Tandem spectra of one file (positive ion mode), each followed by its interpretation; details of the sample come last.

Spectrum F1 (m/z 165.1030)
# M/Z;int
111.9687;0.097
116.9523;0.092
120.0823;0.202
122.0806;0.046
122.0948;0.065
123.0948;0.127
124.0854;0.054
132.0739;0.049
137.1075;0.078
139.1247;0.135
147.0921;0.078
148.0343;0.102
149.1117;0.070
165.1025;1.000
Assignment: Ion formula probably C9H13N2O+. This scan alone may not settle the call. RT 699 s.

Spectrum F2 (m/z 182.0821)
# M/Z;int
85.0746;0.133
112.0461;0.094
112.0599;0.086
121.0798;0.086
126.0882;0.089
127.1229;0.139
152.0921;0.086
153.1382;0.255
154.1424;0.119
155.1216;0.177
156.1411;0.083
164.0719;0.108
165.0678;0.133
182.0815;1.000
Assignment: Ion formula probably C9H12NO3+. This scan alone may not settle the call. RT 695 s.

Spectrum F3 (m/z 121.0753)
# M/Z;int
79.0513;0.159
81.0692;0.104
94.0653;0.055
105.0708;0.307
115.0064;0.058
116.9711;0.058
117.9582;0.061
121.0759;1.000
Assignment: Ion formula probably C7H9N2+. Another ion of the same compound would help confirm this. RT 683 s.

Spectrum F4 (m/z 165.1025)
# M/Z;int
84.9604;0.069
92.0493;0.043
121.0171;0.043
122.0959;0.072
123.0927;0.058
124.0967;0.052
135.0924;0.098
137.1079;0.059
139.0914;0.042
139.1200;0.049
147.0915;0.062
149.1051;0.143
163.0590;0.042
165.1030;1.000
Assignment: Ion formula probably C9H13N2O+. This scan alone may not settle the call. RT 686 s.

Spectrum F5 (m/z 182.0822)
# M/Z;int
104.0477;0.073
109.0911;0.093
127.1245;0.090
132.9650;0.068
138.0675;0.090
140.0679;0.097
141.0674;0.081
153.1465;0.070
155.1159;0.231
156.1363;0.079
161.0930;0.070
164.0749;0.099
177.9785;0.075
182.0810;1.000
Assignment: Ion formula probably C9H12NO3+. RT 696 s.

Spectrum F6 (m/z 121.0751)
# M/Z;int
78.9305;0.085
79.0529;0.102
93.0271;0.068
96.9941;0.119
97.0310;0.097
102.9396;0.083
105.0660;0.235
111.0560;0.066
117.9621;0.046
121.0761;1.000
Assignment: Ion formula probably C7H9N2+. Another ion of the same compound would help confirm this. RT 686 s.

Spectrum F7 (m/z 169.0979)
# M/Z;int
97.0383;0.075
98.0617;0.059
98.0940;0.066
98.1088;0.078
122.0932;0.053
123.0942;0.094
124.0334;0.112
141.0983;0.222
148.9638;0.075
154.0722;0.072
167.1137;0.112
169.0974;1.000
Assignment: The ion is C8H13N2O2+. This scan alone may not settle the call. RT 704 s.

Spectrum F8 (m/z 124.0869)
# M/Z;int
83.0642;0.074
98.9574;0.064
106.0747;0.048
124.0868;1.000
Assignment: The ion is C6H10N3+. This scan alone may not settle the call. RT 705 s.

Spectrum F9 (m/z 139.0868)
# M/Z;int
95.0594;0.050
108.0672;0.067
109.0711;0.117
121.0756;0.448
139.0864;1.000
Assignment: Ion formula probably C7H11N2O+. Estimated probability 0.73. RT 709 s.
Assigned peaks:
- 95.0594 C5H7N2+
- 121.0756 C7H9N2+
- 139.0864 C7H11N2O+ (precursor)

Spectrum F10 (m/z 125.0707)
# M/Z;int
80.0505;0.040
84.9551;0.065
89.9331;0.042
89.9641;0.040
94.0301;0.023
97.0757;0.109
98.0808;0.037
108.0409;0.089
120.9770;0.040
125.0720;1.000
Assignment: Ion formula probably C6H9N2O+. RT 679 s.

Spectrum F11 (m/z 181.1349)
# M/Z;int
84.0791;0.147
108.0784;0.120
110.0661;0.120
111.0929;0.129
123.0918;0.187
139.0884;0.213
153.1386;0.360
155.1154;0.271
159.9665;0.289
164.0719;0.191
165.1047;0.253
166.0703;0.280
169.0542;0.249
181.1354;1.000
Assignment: Mass differences fit CO to 153.1386, C3H6 to 139.0884. Fragments with one fitting formula: 153.1386 C9H17N2+, 123.0918 C7H11N2+, 111.0929 C6H11N2+. No formula scored well. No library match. RT 686 s.

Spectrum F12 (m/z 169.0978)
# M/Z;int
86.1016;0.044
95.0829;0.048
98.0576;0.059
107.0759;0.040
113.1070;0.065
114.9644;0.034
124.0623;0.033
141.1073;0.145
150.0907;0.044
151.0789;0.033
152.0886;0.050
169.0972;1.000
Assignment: The ion is C8H13N2O2+. This scan alone may not settle the call. RT 698 s.

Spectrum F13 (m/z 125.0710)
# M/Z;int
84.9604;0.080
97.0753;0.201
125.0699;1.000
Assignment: Likely formula C6H8N2O ([M+H]+, ion C6H9N2O+). This scan alone may not settle the call. Estimated probability 0.79. RT 690 s.
Assigned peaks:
- 97.0753 C5H9N2+
- 125.0699 C6H9N2O+ (precursor)

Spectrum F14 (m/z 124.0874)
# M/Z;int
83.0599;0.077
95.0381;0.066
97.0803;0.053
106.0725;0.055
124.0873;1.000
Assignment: Ion formula probably C6H10N3+. RT 712 s.

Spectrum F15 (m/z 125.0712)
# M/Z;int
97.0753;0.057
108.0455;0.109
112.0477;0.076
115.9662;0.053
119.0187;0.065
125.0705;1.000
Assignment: Likely formula C6H8N2O ([M+H]+, ion C6H9N2O+). RT 687 s.

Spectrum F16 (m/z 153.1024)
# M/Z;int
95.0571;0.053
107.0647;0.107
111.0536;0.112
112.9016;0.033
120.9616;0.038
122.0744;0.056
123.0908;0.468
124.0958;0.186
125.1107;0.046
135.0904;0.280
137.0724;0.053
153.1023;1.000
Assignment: Likely formula C8H12N2O ([M+H]+, ion C8H13N2O+). This scan alone may not settle the call. Estimated probability 0.80. RT 714 s.
Assigned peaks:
- 111.0536 C5H7N2O+
- 123.0908 C7H11N2+
- 135.0904 C8H11N2+
- 153.1023 C8H13N2O+ (precursor)

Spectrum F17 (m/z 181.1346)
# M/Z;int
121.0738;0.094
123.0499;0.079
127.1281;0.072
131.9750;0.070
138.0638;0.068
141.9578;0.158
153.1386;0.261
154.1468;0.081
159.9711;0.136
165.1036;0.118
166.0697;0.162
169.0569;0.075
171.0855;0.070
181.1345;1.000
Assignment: Ion formula probably C10H17N2O+. This scan alone may not settle the call. RT 680 s.

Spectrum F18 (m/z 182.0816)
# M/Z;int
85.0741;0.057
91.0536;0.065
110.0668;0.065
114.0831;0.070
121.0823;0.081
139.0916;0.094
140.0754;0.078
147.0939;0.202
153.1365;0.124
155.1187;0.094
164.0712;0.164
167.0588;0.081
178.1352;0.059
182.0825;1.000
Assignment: Ion formula probably C9H12NO3+. RT 706 s.

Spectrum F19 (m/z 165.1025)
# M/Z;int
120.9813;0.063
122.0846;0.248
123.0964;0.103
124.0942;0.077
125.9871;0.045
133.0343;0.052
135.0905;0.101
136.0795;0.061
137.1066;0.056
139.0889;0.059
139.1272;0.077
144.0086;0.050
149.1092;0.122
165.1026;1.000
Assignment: Ion formula probably C9H13N2O+. RT 685 s.

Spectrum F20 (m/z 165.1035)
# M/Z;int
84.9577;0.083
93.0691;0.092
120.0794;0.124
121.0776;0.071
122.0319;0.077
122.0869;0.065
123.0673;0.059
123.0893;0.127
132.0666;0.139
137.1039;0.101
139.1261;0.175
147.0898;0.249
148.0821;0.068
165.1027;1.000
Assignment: Ion formula probably C9H13N2O+. This scan alone may not settle the call. RT 695 s.

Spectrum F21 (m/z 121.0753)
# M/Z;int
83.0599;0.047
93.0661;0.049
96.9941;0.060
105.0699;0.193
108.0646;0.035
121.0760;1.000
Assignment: Ion formula probably C7H9N2+. Possibly formed in the source. RT 679 s.

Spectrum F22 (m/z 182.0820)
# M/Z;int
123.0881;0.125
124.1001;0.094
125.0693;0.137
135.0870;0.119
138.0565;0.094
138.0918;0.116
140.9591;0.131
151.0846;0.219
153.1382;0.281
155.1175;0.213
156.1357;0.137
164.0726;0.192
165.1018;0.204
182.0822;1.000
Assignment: Ion formula probably C9H12NO3+. This scan alone may not settle the call. RT 704 s.

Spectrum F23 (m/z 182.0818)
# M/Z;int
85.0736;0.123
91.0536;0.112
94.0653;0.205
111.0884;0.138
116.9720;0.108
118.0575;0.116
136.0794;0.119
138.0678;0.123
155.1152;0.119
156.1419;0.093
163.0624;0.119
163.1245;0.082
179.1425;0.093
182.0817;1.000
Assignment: Likely formula C9H11NO3 ([M+H]+, ion C9H12NO3+). RT 708 s.

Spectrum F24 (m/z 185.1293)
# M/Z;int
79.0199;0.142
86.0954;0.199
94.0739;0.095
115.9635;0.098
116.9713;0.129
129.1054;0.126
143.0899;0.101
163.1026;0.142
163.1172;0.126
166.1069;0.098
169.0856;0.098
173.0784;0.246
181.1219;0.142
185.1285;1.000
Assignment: Ion formula probably C9H17N2O2+. This scan alone may not settle the call. RT 681 s.

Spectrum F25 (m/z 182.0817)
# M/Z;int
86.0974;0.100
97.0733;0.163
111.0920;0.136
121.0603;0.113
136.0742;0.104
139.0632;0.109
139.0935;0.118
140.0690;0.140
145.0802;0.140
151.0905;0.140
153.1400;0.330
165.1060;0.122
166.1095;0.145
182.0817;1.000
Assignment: Ion formula probably C9H12NO3+. RT 711 s.

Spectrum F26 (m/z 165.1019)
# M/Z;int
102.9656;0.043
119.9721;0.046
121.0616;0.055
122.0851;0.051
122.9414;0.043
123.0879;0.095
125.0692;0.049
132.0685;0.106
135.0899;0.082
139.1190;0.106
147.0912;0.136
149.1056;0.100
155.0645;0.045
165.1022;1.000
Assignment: Likely formula C9H12N2O ([M+H]+, ion C9H13N2O+). RT 683 s.

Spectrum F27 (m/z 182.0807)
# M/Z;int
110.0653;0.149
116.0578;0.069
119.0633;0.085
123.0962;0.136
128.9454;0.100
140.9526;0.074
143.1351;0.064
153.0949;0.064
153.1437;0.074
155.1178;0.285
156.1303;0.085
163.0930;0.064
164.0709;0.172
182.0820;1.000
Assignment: Ion formula probably C9H12NO3+. This scan alone may not settle the call. RT 702 s.

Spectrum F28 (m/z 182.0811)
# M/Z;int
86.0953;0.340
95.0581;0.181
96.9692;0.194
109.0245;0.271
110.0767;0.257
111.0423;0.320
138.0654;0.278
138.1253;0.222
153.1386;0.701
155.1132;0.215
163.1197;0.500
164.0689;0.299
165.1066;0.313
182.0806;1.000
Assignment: Ion formula probably C9H12NO3+. RT 693 s.

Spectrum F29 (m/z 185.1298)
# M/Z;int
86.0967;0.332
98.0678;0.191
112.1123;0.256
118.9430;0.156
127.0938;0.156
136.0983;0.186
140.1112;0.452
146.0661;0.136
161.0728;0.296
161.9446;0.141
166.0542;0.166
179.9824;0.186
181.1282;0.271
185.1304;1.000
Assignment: Fragments with one fitting formula: 112.1123 C7H14N+, 86.0967 C5H12N+. No formula scored well. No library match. RT 685 s.

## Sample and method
Organism listed for the study: Escherichia coli
MS platform: maXis 4G
Preparation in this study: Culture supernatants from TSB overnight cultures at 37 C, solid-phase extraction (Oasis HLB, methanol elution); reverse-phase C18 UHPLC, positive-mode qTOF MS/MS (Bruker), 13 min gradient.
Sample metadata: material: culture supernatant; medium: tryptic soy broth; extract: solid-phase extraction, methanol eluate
Title: AMG Bloom Attack
